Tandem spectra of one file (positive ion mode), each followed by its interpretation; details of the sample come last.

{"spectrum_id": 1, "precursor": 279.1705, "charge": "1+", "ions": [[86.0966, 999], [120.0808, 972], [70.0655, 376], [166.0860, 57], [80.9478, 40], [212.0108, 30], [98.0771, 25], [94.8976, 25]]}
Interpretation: [M+H]+ of C15H22N2O3; a weak lead is H-Leu-Phe-OH, CC(C)CC(N)C(=O)NC(Cc1ccccc1)C(=O)O or something close to it. Class: Carboxylic acids and derivatives. Elutes at 165 s.
Candidates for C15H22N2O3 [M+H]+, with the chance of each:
  H-Leu-Phe-OH, CC(C)CC(N)C(=O)NC(Cc1ccccc1)C(=O)O (51%)
  H-Ile-Phe, CCC(C)C(N)C(=O)NC(Cc1ccccc1)C(=O)O (6%)
  something else (43%)

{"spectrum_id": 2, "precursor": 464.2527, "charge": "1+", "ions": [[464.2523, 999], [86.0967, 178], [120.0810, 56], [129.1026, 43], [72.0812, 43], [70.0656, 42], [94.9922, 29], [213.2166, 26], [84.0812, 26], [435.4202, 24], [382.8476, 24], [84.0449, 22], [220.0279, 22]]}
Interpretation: C25H35N3NaO4+; most likely C25H35N3O4 as [M+Na]+. No structure assigned. This ion alone may not settle the call. Elutes at 168 s.

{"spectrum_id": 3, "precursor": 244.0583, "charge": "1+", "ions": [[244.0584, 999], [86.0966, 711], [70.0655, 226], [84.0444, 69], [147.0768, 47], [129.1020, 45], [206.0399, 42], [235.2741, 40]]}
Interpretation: Composition C11H11NNaO4+; not identified further. This ion alone may not settle the call. Elutes at 165 s.

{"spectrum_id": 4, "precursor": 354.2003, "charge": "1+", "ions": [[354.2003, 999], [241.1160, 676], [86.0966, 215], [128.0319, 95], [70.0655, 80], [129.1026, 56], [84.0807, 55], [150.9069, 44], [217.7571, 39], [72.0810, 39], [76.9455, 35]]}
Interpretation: C15H29N3NaO5+; most likely C15H29N3O5 as [M+Na]+. No structure assigned. Elutes at 165 s.

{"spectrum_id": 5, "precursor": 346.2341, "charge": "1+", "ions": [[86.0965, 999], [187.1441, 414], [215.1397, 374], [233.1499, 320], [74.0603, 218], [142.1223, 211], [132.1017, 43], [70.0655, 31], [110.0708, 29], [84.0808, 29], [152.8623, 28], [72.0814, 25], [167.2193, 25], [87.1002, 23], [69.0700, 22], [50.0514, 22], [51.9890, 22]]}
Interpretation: [M+H]+ of C16H31N3O5; a weak lead is Thr-Leu-Ile, CCC(C)C(NC(=O)C(CC(C)C)NC(=O)C(N)C(C)O)C(=O)O or something close to it. Class: Polypeptides. Elutes at 166 s.
Candidates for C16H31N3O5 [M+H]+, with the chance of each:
  Thr-Ile-Ile, CCC(C)C(NC(=O)C(NC(=O)C(N)C(C)O)C(C)CC)C(=O)O (13%)
  Thr-Ile-Leu, CCC(C)C(NC(=O)C(N)C(C)O)C(=O)NC(CC(C)C)C(=O)O (7%)
  Thr-Leu-Ile, CCC(C)C(NC(=O)C(CC(C)C)NC(=O)C(N)C(C)O)C(=O)O (5%)
  something else (75%)

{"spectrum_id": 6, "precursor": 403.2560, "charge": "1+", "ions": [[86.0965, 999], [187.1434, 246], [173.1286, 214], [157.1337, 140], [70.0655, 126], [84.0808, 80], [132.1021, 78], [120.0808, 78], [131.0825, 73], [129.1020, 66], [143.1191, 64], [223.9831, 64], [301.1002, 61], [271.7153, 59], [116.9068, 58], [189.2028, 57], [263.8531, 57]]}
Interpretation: C18H35N4O6+; most likely C18H34N4O6 as [M+H]+. No structure assigned. Class: Polypeptides. This scan alone may not settle the call. Elutes at 170 s.

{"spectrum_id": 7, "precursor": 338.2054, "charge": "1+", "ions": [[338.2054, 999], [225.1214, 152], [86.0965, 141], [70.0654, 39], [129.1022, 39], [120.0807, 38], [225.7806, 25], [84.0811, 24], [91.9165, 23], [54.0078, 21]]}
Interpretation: C15H29N3NaO4+; most likely C15H29N3O4 as [M+Na]+. No structure assigned. This scan alone may not settle the call. Elutes at 168 s.

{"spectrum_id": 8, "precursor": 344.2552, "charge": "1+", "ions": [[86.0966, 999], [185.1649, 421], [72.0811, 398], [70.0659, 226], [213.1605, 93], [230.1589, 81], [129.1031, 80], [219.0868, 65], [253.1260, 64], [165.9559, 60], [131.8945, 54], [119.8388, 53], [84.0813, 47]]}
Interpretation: Assigned ions: 185.1649 C10H21N2O+, 86.0966 C5H12N+. [M+H]+ of C17H33N3O4; a weak lead is Val-Leu-Ile, CCC(C)C(NC(=O)C(CC(C)C)NC(=O)C(N)C(C)C)C(=O)O or something close to it. Class: Polypeptides. Elutes at 169 s.
Candidates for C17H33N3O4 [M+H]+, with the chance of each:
  Val-Ile-Ile, CCC(C)C(NC(=O)C(NC(=O)C(N)C(C)C)C(C)CC)C(=O)O (6%)
  Val-Ile-Leu, CCC(C)C(NC(=O)C(N)C(C)C)C(=O)NC(CC(C)C)C(=O)O (4%)
  Val-Leu-Ile, CCC(C)C(NC(=O)C(CC(C)C)NC(=O)C(N)C(C)C)C(=O)O (3%)
  something else (87%)

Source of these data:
Sample origin: Rattus
Instrument: Q Exactive
Preparation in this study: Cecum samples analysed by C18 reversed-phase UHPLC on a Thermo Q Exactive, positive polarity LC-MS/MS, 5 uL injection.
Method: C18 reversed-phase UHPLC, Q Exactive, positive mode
Material: cecum
Data set: SEED - Rat Cecum
